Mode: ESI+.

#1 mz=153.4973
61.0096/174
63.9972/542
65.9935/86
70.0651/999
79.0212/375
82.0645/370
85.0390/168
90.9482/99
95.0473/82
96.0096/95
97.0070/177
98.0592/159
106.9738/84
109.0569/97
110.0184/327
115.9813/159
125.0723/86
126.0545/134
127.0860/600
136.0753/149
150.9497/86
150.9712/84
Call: Not annotated. Retention time: 1.0 min.

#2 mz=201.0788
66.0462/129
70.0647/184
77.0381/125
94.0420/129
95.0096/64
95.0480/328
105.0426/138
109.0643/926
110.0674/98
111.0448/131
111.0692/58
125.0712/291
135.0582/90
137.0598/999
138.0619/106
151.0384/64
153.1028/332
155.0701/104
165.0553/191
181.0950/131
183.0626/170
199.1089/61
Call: Mass differences fit 2 H2O to 165.0553, CH2O2 to 155.0701, CH2O2 + H2O to 137.0598. Low-mass fragments fit 153.1028 C8H13N2O+, 125.0712 C6H9N2O+, 77.0381 C6H5+, 70.0647 C4H8N+. Retention time: 1.0 min.

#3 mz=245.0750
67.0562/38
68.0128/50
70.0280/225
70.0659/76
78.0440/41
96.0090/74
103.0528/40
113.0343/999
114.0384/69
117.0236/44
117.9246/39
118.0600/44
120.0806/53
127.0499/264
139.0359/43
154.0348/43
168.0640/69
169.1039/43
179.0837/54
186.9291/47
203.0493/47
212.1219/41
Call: Low-mass fragments fit 120.0806 C8H10N+, 70.0280 C3H4NO+, 68.0128 C3H2NO+. Retention time: 0.9 min.

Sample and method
Organism or sample type: Stachybotrys
MS platform: Xevo G2 Q-Tof
Study: Stachybotrys at
